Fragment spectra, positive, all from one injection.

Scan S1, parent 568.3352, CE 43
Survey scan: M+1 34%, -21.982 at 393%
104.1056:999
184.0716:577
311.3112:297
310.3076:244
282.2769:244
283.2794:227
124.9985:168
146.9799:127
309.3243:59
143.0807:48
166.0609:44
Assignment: Ion C30H51NO7P+, likely [M+H]+ of C30H50NO7P; structure open. Likely class: Glycerophospholipids. Estimated probability 0.73. Retention time: 3.3 min.
Peaks: 104.1056 C5H14NO+ | 124.9985 C2H6O4P+ | 166.0609 C5H13NO3P+ | 184.0716 C5H15NO4P+ | 282.2769 C18H36NO+ | 310.3076 C20H40NO+

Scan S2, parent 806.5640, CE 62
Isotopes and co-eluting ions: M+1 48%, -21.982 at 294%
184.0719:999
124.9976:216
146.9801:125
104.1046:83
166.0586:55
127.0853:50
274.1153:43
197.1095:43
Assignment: Ion C46H81NO8P+, likely [M+H]+ of C46H80NO8P; structure open. Likely class: Glycerophospholipids. A better scan would help confirm this. Estimated probability 0.88. Retention time: 3.1 min.
Peaks: 184.0719 C5H15NO4P+

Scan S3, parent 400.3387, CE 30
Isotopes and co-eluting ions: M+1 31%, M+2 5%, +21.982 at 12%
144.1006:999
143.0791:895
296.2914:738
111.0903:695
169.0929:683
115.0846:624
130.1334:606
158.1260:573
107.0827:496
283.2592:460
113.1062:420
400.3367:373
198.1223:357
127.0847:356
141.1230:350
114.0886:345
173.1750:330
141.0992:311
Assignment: Best ion formula, uncertain: C23H46NO4+. Some main peaks are unassigned, so the spectrum may be mixed. Retention time: 3.3 min.

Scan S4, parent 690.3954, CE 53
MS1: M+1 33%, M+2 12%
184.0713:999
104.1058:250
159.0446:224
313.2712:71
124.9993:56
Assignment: Likely the lipid PC 26:4;O3 (C34H60NO11P, [M+H]+). Estimated probability 0.79. Retention time: 3.1 min.
Peaks: 104.1058 C5H14NO+ | 124.9993 C2H6O4P+ | 184.0713 C5H15NO4P+ | 313.2712 C19H37O3+

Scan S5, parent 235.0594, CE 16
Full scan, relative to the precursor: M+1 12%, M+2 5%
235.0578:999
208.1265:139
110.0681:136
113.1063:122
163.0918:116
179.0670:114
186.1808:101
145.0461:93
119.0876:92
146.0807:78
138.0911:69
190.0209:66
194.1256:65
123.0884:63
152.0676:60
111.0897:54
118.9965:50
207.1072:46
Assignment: No confident match or formula. Retention time: 3.1 min.

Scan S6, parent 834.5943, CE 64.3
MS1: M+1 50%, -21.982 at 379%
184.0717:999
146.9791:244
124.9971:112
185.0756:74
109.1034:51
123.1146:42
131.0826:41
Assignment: [M+H]+ of PC 40:6, C48H84NO8P. A better scan would help confirm this. Estimated probability 0.91. Retention time: 2.8 min.
Peaks: 184.0717 C5H15NO4P+

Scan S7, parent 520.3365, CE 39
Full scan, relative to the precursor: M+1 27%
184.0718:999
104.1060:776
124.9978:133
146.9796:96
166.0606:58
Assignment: Ion C26H51NO7P+, likely [M+H]+ of C26H50NO7P; structure open. Likely class: Glycerophospholipids. Estimated probability 0.96. Retention time: 3.2 min.
Peaks: 104.1060 C5H14NO+ | 124.9978 C2H6O4P+ | 166.0606 C5H13NO3P+ | 184.0718 C5H15NO4P+

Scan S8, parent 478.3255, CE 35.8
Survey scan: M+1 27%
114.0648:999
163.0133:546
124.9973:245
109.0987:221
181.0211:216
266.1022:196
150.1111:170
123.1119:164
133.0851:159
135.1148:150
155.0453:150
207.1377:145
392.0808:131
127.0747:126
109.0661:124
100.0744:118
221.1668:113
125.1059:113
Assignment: Best ion formula, uncertain: C24H49NO6P+. A better scan would help confirm this. Retention time: 2.9 min.

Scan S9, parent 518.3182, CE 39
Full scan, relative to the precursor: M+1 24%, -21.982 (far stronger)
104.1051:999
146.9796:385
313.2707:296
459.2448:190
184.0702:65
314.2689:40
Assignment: Ion C24H50NNaO7P+, likely [M+Na]+ of C24H50NO7P; structure open. Likely class: Glycerophospholipids. A better scan would help confirm this. Estimated probability 0.91. Retention time: 3.0 min.
Peaks: 104.1051 C5H14NO+ | 146.9796 C2H5NaO4P+ | 313.2707 C19H37O3+ | 459.2448 C21H41NaO7P+ (loss of C3H9N)

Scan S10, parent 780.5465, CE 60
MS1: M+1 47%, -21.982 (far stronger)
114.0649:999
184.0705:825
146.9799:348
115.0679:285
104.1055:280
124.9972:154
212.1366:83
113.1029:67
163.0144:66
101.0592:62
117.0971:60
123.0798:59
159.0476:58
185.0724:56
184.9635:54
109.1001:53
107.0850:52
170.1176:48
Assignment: Best ion formula, uncertain: C44H79NO8P+. A better scan would help confirm this. Retention time: 2.8 min.

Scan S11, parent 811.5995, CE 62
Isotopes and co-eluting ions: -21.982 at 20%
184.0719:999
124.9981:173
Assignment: Likely the lipid PC 38:4 (C46H84NO8P, [M+H]+). What was isolated is the M+1 isotope of that ion. Estimated probability 0.83. Retention time: 2.7 min.

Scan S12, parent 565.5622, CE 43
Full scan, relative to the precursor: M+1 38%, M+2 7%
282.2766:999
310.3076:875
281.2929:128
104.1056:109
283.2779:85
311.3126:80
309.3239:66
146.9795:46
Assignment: Likely N-[2-(hexadecanoylamino)ethyl]octadecanamide, CCCCCCCCCCCCCCCCCC(=O)NCCNC(=O)CCCCCCCCCCCCCCC or a close isomer (C36H72N2O2, [M+H]+). Estimated probability 0.71. Retention time: 2.9 min.
Candidates for C36H72N2O2 [M+H]+, with the chance of each: N-[2-(hexadecanoylamino)ethyl]octadecanamide, CCCCCCCCCCCCCCCCCC(=O)NCCNC(=O)CCCCCCCCCCCCCCC: 0.71 | something else: 0.29
Peaks: 104.1056 C5H14NO+ | 281.2929 C18H37N2+ | 282.2766 C18H36NO+ | 309.3239 C20H41N2+ | 310.3076 C20H40NO+

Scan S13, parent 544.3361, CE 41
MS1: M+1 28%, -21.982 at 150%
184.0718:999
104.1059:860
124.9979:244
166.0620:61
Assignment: Likely the lipid LPC 20:4 (C28H50NO7P, [M+H]+). Estimated probability 0.89. Retention time: 2.8 min.
Peaks: 104.1059 C5H14NO+ | 124.9979 C2H6O4P+ | 166.0620 C5H13NO3P+ | 184.0718 C5H15NO4P+

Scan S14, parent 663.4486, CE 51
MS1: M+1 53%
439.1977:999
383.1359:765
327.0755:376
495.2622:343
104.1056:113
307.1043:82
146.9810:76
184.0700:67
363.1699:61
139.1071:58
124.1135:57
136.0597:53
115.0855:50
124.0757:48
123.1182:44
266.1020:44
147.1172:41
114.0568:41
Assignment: Composition C42H64O4P+; not identified further. Some main peaks are unassigned, so the spectrum may be mixed. Retention time: 2.8 min.

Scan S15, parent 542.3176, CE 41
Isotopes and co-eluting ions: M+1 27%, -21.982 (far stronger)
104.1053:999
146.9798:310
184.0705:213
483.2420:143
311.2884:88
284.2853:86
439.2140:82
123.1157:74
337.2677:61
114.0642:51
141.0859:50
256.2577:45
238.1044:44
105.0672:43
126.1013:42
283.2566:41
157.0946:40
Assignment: A weak lead: LPC 18:2, C26H50NO7P, [M+Na]+. Estimated probability 0.58. Retention time: 3.2 min.
Peaks: 104.1053 C5H14NO+ | 123.1157 C9H15+ | 146.9798 C2H5NaO4P+ | 184.0705 C9H12O4+• | 238.1044 C12H16NO4+ | 337.2677 C19H38NaO3+

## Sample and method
Organism or sample type: Homo sapiens
Instrument: Agilent 6550 QTOF
Method: HILIC positive mode
Material: follicular fluid
Sample: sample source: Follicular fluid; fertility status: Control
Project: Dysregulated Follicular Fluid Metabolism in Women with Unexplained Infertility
